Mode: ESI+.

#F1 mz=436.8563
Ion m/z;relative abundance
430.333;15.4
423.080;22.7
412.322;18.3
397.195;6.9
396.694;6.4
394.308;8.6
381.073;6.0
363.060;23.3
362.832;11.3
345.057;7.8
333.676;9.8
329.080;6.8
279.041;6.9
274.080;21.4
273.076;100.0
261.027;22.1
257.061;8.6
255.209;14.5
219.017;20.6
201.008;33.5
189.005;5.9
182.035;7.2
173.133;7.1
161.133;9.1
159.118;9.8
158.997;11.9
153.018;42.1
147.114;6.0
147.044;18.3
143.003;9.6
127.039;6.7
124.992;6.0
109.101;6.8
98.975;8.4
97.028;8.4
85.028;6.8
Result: Small ions: 173.133 C13H17+, 161.133 C12H17+, 127.039 C6H7O3+. Formula: undetermined. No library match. It comes off at 4.3 min.

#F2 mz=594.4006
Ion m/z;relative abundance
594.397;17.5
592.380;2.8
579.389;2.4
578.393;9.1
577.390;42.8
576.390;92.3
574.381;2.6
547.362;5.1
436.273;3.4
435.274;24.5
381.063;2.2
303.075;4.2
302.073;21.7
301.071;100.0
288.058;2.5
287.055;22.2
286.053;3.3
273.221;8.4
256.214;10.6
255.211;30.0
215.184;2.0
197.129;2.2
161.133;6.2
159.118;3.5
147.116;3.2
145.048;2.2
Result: Mass differences fit H2O to 576.390. Fragment formulas: 576.390 C33H54NO7+, 435.274 C25H39O6+, 301.071 C16H13O6+, 287.055 C15H11O6+, 273.221 C19H29O+, 255.211 C19H27+. Ion C33H56NO8+, likely [M+H]+ of C33H55NO8; structure open. It comes off at 4.3 min.

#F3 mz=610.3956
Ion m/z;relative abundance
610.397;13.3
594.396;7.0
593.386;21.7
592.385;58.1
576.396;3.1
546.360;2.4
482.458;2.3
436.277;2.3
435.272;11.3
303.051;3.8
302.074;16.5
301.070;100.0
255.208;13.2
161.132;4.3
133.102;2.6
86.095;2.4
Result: Mass differences fit H2O to 592.385. Ion formula probably C33H56NO9+. Class: Steroids and steroid derivatives. This scan alone may not settle the call. It comes off at 4.4 min.

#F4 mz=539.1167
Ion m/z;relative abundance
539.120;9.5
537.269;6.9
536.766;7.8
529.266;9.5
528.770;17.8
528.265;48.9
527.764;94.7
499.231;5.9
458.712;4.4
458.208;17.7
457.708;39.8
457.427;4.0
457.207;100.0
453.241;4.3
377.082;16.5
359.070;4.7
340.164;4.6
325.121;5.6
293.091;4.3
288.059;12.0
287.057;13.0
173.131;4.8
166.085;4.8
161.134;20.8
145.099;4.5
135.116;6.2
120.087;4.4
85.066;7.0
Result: Ion formula probably C22H28KO13+. Another ion of the same compound would help confirm this. Much of the strong signal is not assigned to this ion. It comes off at 4.4 min.

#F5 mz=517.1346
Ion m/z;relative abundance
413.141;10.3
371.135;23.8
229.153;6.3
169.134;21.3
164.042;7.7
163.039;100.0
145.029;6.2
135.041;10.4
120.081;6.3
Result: Small ions: 169.134 C9H17N2O+, 120.081 C8H10N+. Formula: undetermined. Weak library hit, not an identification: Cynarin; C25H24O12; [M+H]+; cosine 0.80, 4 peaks. It comes off at 4.4 min.

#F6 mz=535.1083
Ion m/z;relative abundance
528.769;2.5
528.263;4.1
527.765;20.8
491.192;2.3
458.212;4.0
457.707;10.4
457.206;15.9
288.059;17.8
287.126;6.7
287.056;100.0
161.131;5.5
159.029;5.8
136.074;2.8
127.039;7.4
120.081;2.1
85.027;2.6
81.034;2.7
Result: Peaks explained: 287.056 C15H11O6+, 159.029 C6H7O5+, 127.039 C6H7O3+. Ion C24H23O14+, likely [M+H]+ of C24H22O14; structure open. It comes off at 4.4 min.
Candidates, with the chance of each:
- Luteolin 7-O-(6''-malonylglucoside), O=C(O)CC(=O)OCC1OC(Oc2cc(O)c3c(=O)cc(-c4ccc(O)c(O)c4)oc3c2)C(O)C(O)C1O as [M+H]+, p=13%
- O=C(O)CC(=O)OCC1OC(Oc2cc3c(O)cc(O)cc3[o+]c2-c2ccc(O)c(O)c2)C(O)C(O)C1O as [M]+, p=7%
- not listed, p=80%

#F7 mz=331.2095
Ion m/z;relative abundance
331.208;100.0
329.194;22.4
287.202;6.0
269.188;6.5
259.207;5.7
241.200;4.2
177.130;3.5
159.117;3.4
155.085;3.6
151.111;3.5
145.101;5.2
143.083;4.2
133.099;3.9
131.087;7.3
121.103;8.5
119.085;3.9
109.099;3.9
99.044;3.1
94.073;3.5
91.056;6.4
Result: Small ions: 159.117 C12H15+, 145.101 C11H13+, 119.085 C9H11+, 99.044 C5H7O2+. Formula: undetermined. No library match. It comes off at 4.5 min.

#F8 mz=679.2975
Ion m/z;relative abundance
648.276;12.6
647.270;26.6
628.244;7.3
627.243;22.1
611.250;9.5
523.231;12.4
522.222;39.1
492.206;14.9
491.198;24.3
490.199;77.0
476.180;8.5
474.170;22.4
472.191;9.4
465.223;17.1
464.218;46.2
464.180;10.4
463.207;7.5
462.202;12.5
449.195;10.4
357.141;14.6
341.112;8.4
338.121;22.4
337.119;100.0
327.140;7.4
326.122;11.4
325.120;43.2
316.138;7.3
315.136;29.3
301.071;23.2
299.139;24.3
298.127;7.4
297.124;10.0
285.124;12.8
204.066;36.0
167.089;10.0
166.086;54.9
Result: Mass differences fit CH4O to 647.270. Main product ions: 464.218 C26H30N3O5+, 337.119 C19H17N2O4+, 204.066 C11H10NO3+, 166.086 C9H12NO2+. Tentatively Hv-NCC-1, COC(=O)C1C(=O)c2c([nH]c(Cc3[nH]c(C=O)c(C)c3CCO)c2C)C1c1[nH]c(CC2NC(=O)C(C(O)CO)=C2C)c(C)c1CCC(=O)O (C35H42N4O10, [M+H]+). Class: Tetrapyrroles and derivatives. It comes off at 4.6 min.
Candidates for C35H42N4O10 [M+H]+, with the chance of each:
- Hv-NCC-1, COC(=O)C1C(=O)c2c([nH]c(Cc3[nH]c(C=O)c(C)c3CCO)c2C)C1c1[nH]c(CC2NC(=O)C(C(O)CO)=C2C)c(C)c1CCC(=O)O, p=67%
- not listed, p=33%

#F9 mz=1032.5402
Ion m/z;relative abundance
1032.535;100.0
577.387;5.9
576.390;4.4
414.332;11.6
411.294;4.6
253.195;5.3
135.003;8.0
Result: Fragments: 577.387 C37H53O5+, 253.195 C19H25+. Ion formula probably C50H82NO21+. Class: Steroids and steroid derivatives. It comes off at 4.7 min.

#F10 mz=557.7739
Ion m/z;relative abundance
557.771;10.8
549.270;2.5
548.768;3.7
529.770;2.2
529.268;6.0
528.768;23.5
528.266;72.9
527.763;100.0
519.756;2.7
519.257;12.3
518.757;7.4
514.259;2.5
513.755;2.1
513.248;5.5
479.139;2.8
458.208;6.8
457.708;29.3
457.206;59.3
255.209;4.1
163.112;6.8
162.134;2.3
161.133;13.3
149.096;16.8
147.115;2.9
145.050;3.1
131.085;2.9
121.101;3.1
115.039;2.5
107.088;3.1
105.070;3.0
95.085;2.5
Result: Mass differences fit CH2O to 527.763. Small ions: 163.112 C11H15O+, 161.133 C12H17+. Formula: undetermined. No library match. It comes off at 4.7 min.

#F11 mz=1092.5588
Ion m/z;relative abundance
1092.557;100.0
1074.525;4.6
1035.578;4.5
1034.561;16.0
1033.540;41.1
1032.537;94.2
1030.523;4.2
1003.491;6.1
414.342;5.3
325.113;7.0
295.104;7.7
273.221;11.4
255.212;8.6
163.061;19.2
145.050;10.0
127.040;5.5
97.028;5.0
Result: Mass differences fit C2H4O2 to 1032.537. Assigned ions: 1032.537 C50H82NO21+, 273.221 C19H29O+, 163.061 C6H11O5+, 145.050 C6H9O4+. Ion formula probably C52H86NO23+. It comes off at 4.7 min.
Candidates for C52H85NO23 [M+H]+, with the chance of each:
- CC(=O)OC1CC(C)CNC12OC1CC3C4CCC5CC(OC6OC(CO)C(OC7OC(CO)C(O)C(OC8OCC(O)C(O)C8O)C7OC7OC(CO)C(O)C(O)C7O)C(O)C6O)CCC5(C)C4CCC3(C)C1C2C, p=40%
- not listed, p=60%

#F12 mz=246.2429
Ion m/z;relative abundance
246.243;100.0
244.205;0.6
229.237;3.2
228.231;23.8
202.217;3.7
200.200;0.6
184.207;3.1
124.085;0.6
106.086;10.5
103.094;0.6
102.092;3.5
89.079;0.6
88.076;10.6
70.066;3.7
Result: Mass differences fit H2O to 228.231. Peaks explained: 202.217 C12H28NO+, 184.207 C12H26N+. Ion formula C14H32NO2+; adduct and structure open. Class: Fatty Acyls. It comes off at 5.3 min.

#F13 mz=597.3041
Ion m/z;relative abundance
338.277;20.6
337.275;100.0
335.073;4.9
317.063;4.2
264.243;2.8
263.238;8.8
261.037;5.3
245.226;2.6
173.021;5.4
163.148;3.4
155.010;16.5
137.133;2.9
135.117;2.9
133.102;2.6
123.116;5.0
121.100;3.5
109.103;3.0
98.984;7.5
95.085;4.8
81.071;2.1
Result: Main product ions: 337.275 C21H37O3+, 263.238 C18H31O+, 155.010 C3H8O5P+. A weak lead: LPI 18:2, C27H49O12P, [M+H]+. It comes off at 6.8 min.

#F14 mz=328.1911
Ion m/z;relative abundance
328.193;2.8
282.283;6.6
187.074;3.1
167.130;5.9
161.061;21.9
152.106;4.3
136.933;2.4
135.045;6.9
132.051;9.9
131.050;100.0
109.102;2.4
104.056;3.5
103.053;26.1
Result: Ion formula probably C20H26NO3+. This spectrum alone may not be enough to confirm it. It comes off at 7.0 min.

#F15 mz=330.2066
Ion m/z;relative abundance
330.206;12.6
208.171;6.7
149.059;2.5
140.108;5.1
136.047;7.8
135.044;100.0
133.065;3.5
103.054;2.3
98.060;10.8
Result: Fragments: 135.044 C8H7O2+, 98.060 C5H8NO+. Tentatively Piperamide-C9:1, O=C(CCCCCCC=Cc1ccc2c(c1)OCO2)N1CCCC1 (C20H27NO3, [M+H]+). Class: Benzodioxoles. It comes off at 7.1 min.
Candidates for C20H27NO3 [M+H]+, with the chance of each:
- Piperamide-C9:1, O=C(CCCCCCC=Cc1ccc2c(c1)OCO2)N1CCCC1, p=64%
- not listed, p=36%

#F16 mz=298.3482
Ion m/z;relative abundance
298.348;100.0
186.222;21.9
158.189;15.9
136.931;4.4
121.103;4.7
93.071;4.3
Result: Ion formula C20H44N+; adduct and structure open. This scan alone may not settle the call. It comes off at 7.5 min.

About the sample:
Source given for the study: food metagenome
MS platform: maXis
Study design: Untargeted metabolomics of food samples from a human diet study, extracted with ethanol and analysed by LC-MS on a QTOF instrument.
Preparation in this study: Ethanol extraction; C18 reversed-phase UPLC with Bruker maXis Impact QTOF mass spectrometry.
Method: C18 RP-UPLC, Bruker maXis Impact QTOF
Extract: ethanol
Material: food
Title: ONR - Human Diet - QTOF
Repository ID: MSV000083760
